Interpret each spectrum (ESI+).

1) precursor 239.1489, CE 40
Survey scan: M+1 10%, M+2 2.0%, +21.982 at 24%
- vs (above 60% of base peak): 89.0600 [C4H9O2+]
- m (5-25%): 68.0498	84.0448	133.0860 [C6H13O3+]
- w (below 5%): 70.0656	81.0339	91.0544	114.0552	115.0584	133.0768
What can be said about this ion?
C10H23O6+; most likely C10H22O6 as [M+H]+. No structure assigned. (p = 0.78). RT 3.4 min.
Candidates for C10H22O6 [M+H]+, with the chance of each: pentaethylene glycol, OCCOCCOCCOCCOCCO: 0.44; other: 0.56

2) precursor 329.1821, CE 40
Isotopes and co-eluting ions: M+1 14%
- vs (above 60% of base peak): 56.0498 [C3H6N+]	74.0603 [C3H8NO+]
- s (25-60%): 55.0545 [C4H7+]	87.0443 [C4H7O2+]
- m (5-25%): 83.0607 [C4H7N2+]	84.0448 [C4H6NO+]	100.0759 [C5H10NO+]	101.0602 [C5H9O2+]	179.0923	329.1829 [precursor]
Best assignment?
Tentative composition C14H25N4O5+. This spectrum alone may not be enough to confirm it. (p = 0.54). RT 3.4 min.
Candidates for C14H24N4O5 [M+H]+, with the chance of each: Asn-Val-Pro, CC(C)C(NC(=O)C(N)CC(N)=O)C(=O)N1CCCC1C(=O)O: 0.30; other: 0.70

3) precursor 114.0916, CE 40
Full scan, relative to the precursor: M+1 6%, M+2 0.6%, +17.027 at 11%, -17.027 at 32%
- vs (above 60% of base peak): 114.0916 [precursor]
- s (25-60%): 58.0290 [C2H4NO+ (C4H8 lost)]	70.0654 [C4H8N+ (C2H4O lost)]	72.9374
- m (5-25%): 86.0603 [C4H8NO+ (C2H4 lost)]	90.9479
- w (below 5%): 55.0545 [C4H7+ (C2H5NO lost)]	58.0655 [C3H8N+ (C3H4O lost)]	68.0497 [C4H6N+ (C2H6O lost)]	86.0968 [C5H12N+ (CO lost)]
What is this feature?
C6H12NO+; most likely C6H11NO as [M+H]+. No structure assigned. (p = 0.80). RT 3.5 min.

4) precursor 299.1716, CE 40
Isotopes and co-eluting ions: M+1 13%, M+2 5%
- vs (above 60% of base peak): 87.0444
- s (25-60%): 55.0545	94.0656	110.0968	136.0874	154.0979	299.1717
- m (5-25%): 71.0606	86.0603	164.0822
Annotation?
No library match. Formula candidates: C13H23N4O4+ (100% of fragment height). If right, neutral C13H22N4O4, [M+H]+. Assuming C13H23N4O4+: fragments: 164.0822 C8H10N3O+, 154.0979 C7H12N3O+, 136.0874 C7H10N3+, 110.0968 C7H12N+, 94.0656 C6H8N+, 87.0444 C4H7O2+, 86.0603 C4H8NO+, 71.0606 C3H7N2+, 55.0545 C4H7+. RT 3.6 min.

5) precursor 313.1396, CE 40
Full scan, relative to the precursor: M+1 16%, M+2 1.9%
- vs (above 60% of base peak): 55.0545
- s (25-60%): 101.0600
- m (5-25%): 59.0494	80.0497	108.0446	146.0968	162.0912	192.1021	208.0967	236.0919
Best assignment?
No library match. Formula candidates: C14H21N2O6+ (96% of fragment height). If right, neutral C14H20N2O6, [M+H]+. Assuming C14H21N2O6+: assigned ions: 236.0919 C12H14NO4+, 208.0967 C11H14NO3+, 192.1021 C11H14NO2+, 162.0912 C10H12NO+, 146.0968 C10H12N+, 108.0446 C6H6NO+, 101.0600 C5H9O2+, 80.0497 C5H6N+, 59.0494 C3H7O+, 55.0545 C4H7+. RT 3.6 min.

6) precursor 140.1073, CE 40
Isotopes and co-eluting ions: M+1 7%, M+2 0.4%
- vs (above 60% of base peak): 71.0606	140.1073 [precursor]
- s (25-60%): 55.0545 [C4H7+ (C4H7NO lost)]	70.0654 [C4H8N+ (C4H6O lost)]	112.1122 [C7H14N+ (CO lost)]
- m (5-25%): 56.0497 [C3H6N+ (C5H8O lost)]	70.0403	72.0811 [C4H10N+ (C4H4O lost)]	82.0655 [C5H8N+ (C3H6O lost)]	84.0811 [C5H10N+ (C3H4O lost)]
What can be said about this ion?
Ion formula C8H14NO+; adduct and structure open. (p = 0.99). RT 3.6 min.

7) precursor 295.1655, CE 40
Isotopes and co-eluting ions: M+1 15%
- vs (above 60% of base peak): 55.0545 [C4H7+]
- s (25-60%): 133.0763 [C8H9N2+]
- m (5-25%): 59.0495 [C3H7O+]	83.0494 [C5H7O+]	95.0607 [C5H7N2+]	101.0600 [C5H9O2+]	121.0762 [C7H9N2+]	195.1131 [C10H15N2O2+]	295.1654 [precursor]
- w (below 5%): 177.1025
Annotation?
[M+H]+ of C15H22N2O4; a weak lead is H-Tyr-Leu-OH, CC(C)CC(NC(=O)C(N)Cc1ccc(O)cc1)C(=O)O or something close to it. This spectrum alone may not be enough to confirm it. (p = 0.64). RT 3.7 min.

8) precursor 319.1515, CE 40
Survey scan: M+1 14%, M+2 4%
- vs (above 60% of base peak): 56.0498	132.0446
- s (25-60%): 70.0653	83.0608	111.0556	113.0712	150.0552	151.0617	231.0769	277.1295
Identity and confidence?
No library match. No confident formula. RT 3.6 min.

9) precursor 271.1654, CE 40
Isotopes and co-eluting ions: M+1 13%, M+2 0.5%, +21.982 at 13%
- vs (above 60% of base peak): 55.0545 [C4H7+]
- s (25-60%): 94.0654 [C6H8N+]	98.0966 [C6H12N+]	136.0758 [C8H10NO+]	271.1653 [precursor]
- m (5-25%): 80.0497 [C5H6N+]	82.0654 [C5H8N+]	91.0545 [C7H7+]	101.0599 [C5H9O2+]	108.0810 [C7H10N+]
Identity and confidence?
Tentative composition C13H23N2O4+. (p = 0.55). RT 3.7 min.
Candidates for C13H22N2O4 [M+H]+, with the chance of each: O=C(O)CCCCN=CCC=NCCCCC(=O)O (in silico): 0.20; other: 0.80

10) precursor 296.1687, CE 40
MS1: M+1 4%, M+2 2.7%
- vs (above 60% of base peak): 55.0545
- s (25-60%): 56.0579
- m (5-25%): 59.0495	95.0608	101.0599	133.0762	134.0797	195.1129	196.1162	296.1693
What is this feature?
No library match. No confident formula. RT 3.7 min.

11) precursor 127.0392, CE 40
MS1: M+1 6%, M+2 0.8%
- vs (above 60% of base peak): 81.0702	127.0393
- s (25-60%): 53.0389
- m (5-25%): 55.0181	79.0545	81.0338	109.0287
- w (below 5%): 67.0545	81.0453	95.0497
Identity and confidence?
Ion formula C6H7O3+; adduct and structure open. RT 3.3 min.

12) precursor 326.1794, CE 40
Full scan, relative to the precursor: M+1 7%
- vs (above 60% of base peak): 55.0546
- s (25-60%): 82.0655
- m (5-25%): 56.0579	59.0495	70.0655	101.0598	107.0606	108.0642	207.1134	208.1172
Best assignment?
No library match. Formula candidates: C17H28NO3S+ (53% of fragment height). RT 3.6 min.

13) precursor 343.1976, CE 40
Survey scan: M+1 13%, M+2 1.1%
- vs (above 60% of base peak): 71.0494 [C4H7O+]	98.0603 [C5H8NO+]	146.0928 [C5H12N3O2+]
- s (25-60%): 55.0545 [C4H7+]	70.0655 [C4H8N+]	86.0603 [C4H8NO+]	87.0443 [C4H7O2+]
- m (5-25%): 60.0558	128.0819 [C5H10N3O+]	198.1121 [C10H16NO3+]
Annotation?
Tentative composition C15H27N4O5+. This spectrum alone may not be enough to confirm it. (p = 0.63). RT 3.5 min.

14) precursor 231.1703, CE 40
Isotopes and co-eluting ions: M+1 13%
- vs (above 60% of base peak): 72.0811 [C4H10N+]
- s (25-60%): 55.0545 [C4H7+]
- m (5-25%): 86.0967 [C5H12N+]
- w (below 5%): 57.0575	69.0703	132.1021
Best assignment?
[M+H]+ of C11H22N2O3; a weak lead is Valylleucine, CC(C)CC(NC(=O)C(N)C(C)C)C(=O)O or something close to it. Likely class: Carboxylic acids and derivatives. (p = 0.60). RT 3.3 min.
Candidates for C11H22N2O3 [M+H]+, with the chance of each: Valylleucine, CC(C)CC(NC(=O)C(N)C(C)C)C(=O)O: 0.60; ValylIsoleucine, CCC(C)C(NC(=O)C(N)C(C)C)C(=O)O: 0.04; other: 0.36

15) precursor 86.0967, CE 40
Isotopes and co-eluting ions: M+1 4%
- vs (above 60% of base peak): 86.0967 [precursor]
- m (5-25%): 56.0499 [C3H6N+ (C2H6 lost)]	57.0575	69.0338	69.0702 [C5H9+ (NH3 lost)]
- w (below 5%): 58.0653 [C3H8N+ (C2H4 lost)]
Annotation?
C5H12N+; most likely C5H11N as [M+H]+. No structure assigned. (p = 0.85). RT 3.4 min.
Candidates for C5H11N [M+H]+, with the chance of each: pentan-2-imine, CCCC(C)=N: 0.08; Piperidine, C1CCNCC1: 0.04; pentan-3-imine, CCC(=N)CC: 0.04; pent-1-en-1-amine, CCCC=CN: 0.03; other: 0.81

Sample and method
Organism: Homo sapiens
MS platform: Thermo Fusion Tribrid Orbitrap
Material: feces
Extract: 80% methanol with 0.1% formic acid
Run details: chromatography: Reversed phase; BEH C18 column (2.1 × 100 mm, 1.7 µm particle size; ); treatment: defined diet
Project: Global profiling for human feces
